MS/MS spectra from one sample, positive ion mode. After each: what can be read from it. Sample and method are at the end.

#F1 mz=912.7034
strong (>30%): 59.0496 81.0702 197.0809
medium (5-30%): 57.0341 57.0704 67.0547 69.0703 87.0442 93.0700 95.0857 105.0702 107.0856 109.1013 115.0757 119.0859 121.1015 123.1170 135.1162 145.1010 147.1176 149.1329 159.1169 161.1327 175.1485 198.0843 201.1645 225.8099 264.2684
Likely formula C59H90O6 ([M+NH4]+, ion C59H94NO6+). Confidence 0.76. Elutes at 366 s.
Peak assignments: 57.0341 C3H5O+; 57.0704 C4H9+; 59.0496 C3H7O+; 67.0547 C5H7+; 69.0703 C5H9+; 81.0702 C6H9+; 87.0442 C4H7O2+; 93.0700 C7H9+; 95.0857 C7H11+; 105.0702 C8H9+; 107.0856 C8H11+; 109.1013 C8H13+; 115.0757 C6H11O2+; 119.0859 C9H11+; 121.1015 C9H13+; 123.1170 C9H15+; 135.1162 C10H15+; 145.1010 C11H13+; 147.1176 C11H15+; 149.1329 C11H17+; 159.1169 C12H15+; 161.1327 C12H17+; 175.1485 C13H19+; 197.0809 C10H13O4+; 201.1645 C15H21+; 264.2684 C18H34N+

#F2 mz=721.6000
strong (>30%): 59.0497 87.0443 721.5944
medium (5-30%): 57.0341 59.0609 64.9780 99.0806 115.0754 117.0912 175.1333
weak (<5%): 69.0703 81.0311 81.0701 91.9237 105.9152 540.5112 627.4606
Small ions: 87.0443 C4H7O2+, 59.0609 C2H7N2+, 59.0497 C3H7O+, 57.0341 C3H5O+. Tentative formulas, best first: C43H82N2O4P+ (score 0.13, explains 87%). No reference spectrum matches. Elutes at 444 s.

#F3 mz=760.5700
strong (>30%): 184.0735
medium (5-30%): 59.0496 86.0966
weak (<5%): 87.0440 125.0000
Small ions: 86.0966 C5H12N+, 59.0496 C3H7O+. No confident formula. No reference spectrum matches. Elutes at 448 s.

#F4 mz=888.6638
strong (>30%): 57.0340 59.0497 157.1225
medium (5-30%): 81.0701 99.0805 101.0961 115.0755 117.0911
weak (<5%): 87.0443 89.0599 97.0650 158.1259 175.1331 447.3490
Best ion formula, uncertain: C45H94NO15+. Confidence 0.55. Elutes at 302 s.
Structure candidates for C45H90O15 [M+NH4]+, most likely first: C=CCOC(C)COC(C)COC(C)COC(C)COC(C)COC(C)COC(C)COC(C)COC(C)COC(C)COC(C)COC(C)COC(C)COC(C)CO (in silico), p=0.10; something else, p=0.90
Peak assignments: 57.0340 C3H5O+; 59.0497 C3H7O+; 81.0701 C6H9+; 87.0443 C4H7O2+; 99.0805 C6H11O+; 101.0961 C6H13O+; 115.0755 C6H11O2+; 117.0911 C6H13O2+; 157.1225 C9H17O2+

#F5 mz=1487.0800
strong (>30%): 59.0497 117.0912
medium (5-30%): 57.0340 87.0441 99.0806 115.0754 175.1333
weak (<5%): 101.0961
Small ions: 87.0441 C4H7O2+, 59.0497 C3H7O+, 57.0340 C3H5O+. No confident formula. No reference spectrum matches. Elutes at 350 s.

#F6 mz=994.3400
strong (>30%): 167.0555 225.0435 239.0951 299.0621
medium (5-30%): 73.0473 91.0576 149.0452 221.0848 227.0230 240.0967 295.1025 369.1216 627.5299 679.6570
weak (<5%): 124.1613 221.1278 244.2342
Likely siloxane background ion. Confidence 0.95. Elutes at 390 s.

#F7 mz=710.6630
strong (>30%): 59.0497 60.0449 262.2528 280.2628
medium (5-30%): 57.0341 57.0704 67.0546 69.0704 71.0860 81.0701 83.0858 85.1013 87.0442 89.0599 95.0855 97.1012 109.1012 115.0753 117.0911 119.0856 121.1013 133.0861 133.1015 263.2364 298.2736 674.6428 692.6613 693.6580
Likely formula C44H87NO5 ([M+H]+, ion C44H88NO5+). Confidence 0.85. Elutes at 336 s.
Peak assignments: 57.0341 C3H5O+; 57.0704 C4H9+; 59.0497 C3H7O+; 60.0449 C2H6NO+; 67.0546 C5H7+; 69.0704 C5H9+; 71.0860 C5H11+; 81.0701 C6H9+; 83.0858 C6H11+; 85.1013 C6H13+; 87.0442 C4H7O2+; 95.0855 C7H11+; 97.1012 C7H13+; 109.1012 C8H13+; 115.0753 C6H11O2+; 117.0911 C6H13O2+; 119.0856 C9H11+; 121.1013 C9H13+; 133.1015 C10H13+; 262.2528 C18H32N+; 263.2364 C18H31O+; 280.2628 C18H34NO+; 298.2736 C18H36NO2+; 674.6428 C44H84NO3+ loss of 2 H2O

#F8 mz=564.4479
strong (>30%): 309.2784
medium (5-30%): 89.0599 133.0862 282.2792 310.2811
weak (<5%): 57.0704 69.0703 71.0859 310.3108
Tentatively CCCCCCCCC=CCCCCCCCC(=O)OCCOCCOCCOCCOCCOCCO or a related isomer (C30H58O8, [M+NH4]+). Class: Fatty Acyls. Confidence 0.68. Elutes at 321 s.
Structure candidates for C30H58O8 [M+NH4]+, most likely first: CCCCCCCCC=CCCCCCCCC(=O)OCCOCCOCCOCCOCCOCCO, p=0.68; something else, p=0.32
Peak assignments: 57.0704 C4H9+; 282.2792 C18H36NO+; 309.2784 C20H37O2+

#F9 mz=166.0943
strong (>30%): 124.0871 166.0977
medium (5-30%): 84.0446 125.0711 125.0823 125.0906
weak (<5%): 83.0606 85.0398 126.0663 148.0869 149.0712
Small ions: 84.0446 C4H6NO+. Tentative formulas, best first: C6H13N3NaO+ (score 0.44, explains 72%). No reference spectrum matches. Elutes at 338 s.

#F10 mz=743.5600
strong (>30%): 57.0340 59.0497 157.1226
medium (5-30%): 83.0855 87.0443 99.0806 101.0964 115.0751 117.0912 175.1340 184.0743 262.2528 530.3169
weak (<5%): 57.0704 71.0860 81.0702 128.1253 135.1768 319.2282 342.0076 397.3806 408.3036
Small ions: 87.0443 C4H7O2+, 83.0855 C6H11+, 59.0497 C3H7O+, 57.0340 C3H5O+. No confident formula. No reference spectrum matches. Elutes at 377 s.

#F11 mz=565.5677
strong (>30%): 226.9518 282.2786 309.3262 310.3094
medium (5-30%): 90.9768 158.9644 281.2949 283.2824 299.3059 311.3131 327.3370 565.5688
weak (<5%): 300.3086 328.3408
Likely N-[2-(hexadecanoylamino)ethyl]octadecanamide, CCCCCCCCCCCCCCCCCC(=O)NCCNC(=O)CCCCCCCCCCCCCCC or a close isomer (C36H72N2O2, [M+H]+). Confidence 0.72. Elutes at 418 s.
Structure candidates for C36H72N2O2 [M+H]+, most likely first: N-[2-(hexadecanoylamino)ethyl]octadecanamide, CCCCCCCCCCCCCCCCCC(=O)NCCNC(=O)CCCCCCCCCCCCCCC, p=0.72; something else, p=0.28
Peak assignments: 281.2949 C18H37N2+; 282.2786 C18H36NO+; 299.3059 C18H39N2O+; 309.3262 C20H41N2+; 310.3094 C20H40NO+; 327.3370 C20H43N2O+; 565.5688 precursor

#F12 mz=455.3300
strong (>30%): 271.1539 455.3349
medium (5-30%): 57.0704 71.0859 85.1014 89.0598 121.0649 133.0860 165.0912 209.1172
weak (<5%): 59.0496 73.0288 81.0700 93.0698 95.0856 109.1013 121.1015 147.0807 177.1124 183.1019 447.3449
Small ions: 109.1013 C8H13+, 95.0856 C7H11+, 93.0698 C7H9+, 89.0598 C4H9O2+, 85.1014 C6H13+, 81.0700 C6H9+, 71.0859 C5H11+, 59.0496 C3H7O+, 57.0704 C4H9+. Possible markers: 89.0598 (polyethylene glycol unit). No confident formula. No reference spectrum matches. Elutes at 304 s.

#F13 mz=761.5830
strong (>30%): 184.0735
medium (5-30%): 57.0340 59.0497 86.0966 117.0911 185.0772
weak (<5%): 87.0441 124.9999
Small ions: 86.0966 C5H12N+, 59.0497 C3H7O+, 57.0340 C3H5O+. No confident formula. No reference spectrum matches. Elutes at 358 s.

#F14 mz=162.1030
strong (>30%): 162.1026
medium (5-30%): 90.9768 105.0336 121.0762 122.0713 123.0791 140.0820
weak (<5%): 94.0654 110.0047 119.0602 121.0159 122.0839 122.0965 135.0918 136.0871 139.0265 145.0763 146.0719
Likely formula C9H11N3 ([M+H]+, ion C9H12N3+). Confidence 0.90. Elutes at 395 s.
Peak assignments: 94.0654 C6H8N+ loss of C3H4N2; 119.0602 C7H7N2+ loss of C2H5N; 121.0762 C7H9N2+ loss of C2H3N; 122.0713 C6H8N3+ loss of C3H4; 122.0839 C7H10N2+•; 122.0965 C8H12N+ loss of CN2; 123.0791 C6H9N3+•; 135.0918 C8H11N2+ loss of HCN; 136.0871 C7H10N3+ loss of C2H2; 145.0763 C9H9N2+ loss of NH3; 146.0719 C8H8N3+ loss of CH4; 162.1026 precursor

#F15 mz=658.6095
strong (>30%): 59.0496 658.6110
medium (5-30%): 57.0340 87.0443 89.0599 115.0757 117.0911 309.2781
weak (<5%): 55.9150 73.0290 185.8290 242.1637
Best ion formula, uncertain: C41H81NNaO3+. Another ion of the same compound would help confirm this. Confidence 0.50. Elutes at 385 s.
Peak assignments: 57.0340 C3H5O+; 59.0496 C3H7O+; 73.0290 C3H5O2+; 87.0443 C4H7O2+; 115.0757 C6H11O2+; 117.0911 C6H13O2+; 658.6110 precursor

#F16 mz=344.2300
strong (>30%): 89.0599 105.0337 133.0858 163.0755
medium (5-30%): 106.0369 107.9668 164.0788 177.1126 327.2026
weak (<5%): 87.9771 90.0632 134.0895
Likely heptaethylene glycol, OCCOCCOCCOCCOCCOCCOCCO (C14H30O8, [M+NH4]+). Class: Organooxygen compounds. Confidence 0.88. Elutes at 386 s.
Structure candidates for C14H30O8 [M+NH4]+, most likely first: heptaethylene glycol, OCCOCCOCCOCCOCCOCCOCCO, p=0.88; something else, p=0.12
Peak assignments: 89.0599 C4H9O2+ from *CCOCCO; 105.0337 C7H5O+; 133.0858 C6H13O3+ from *CCOCCOCCO; 163.0755 C10H11O2+; 177.1126 C8H17O4+ from *CCOCCOCCOCCO; 327.2026 C14H31O8+ loss of NH3

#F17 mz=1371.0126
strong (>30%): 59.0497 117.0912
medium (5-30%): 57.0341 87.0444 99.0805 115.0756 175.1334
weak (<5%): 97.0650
Small ions: 87.0444 C4H7O2+, 59.0497 C3H7O+, 57.0341 C3H5O+. No confident formula. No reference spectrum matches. Elutes at 335 s.

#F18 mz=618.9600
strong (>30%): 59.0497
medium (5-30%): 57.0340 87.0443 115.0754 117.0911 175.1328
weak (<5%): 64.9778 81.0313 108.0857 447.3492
Small ions: 87.0443 C4H7O2+, 59.0497 C3H7O+, 57.0340 C3H5O+. No confident formula. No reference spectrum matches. Elutes at 455 s.

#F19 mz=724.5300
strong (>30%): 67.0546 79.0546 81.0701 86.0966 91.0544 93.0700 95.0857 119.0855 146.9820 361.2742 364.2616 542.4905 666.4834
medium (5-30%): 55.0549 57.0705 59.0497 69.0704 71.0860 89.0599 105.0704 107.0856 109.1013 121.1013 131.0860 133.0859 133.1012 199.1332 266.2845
Best ion formula, uncertain: C41H75NO7P+. Class: Glycerophospholipids. Confidence 0.89. Elutes at 320 s.
Peak assignments: 55.0549 C4H7+; 57.0705 C4H9+; 59.0497 C3H7O+; 67.0546 C5H7+; 69.0704 C5H9+; 71.0860 C5H11+; 79.0546 C6H7+; 81.0701 C6H9+; 86.0966 C5H12N+; 91.0544 C7H7+; 93.0700 C7H9+; 95.0857 C7H11+; 105.0704 C8H9+; 107.0856 C8H11+; 109.1013 C8H13+; 119.0855 C9H11+; 121.1013 C9H13+; 131.0860 C10H11+; 133.1012 C10H13+; 199.1332 C11H19O3+; 266.2845 C18H36N+; 361.2742 C23H37O3+; 666.4834 C38H69NO6P+ loss of C3H6O

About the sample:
Organism or sample type: Homo sapiens
MS platform: Q Exactive
Time: day 4
Method: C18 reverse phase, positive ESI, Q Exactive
Material: feces
Extract: ethanol-water (9:1)
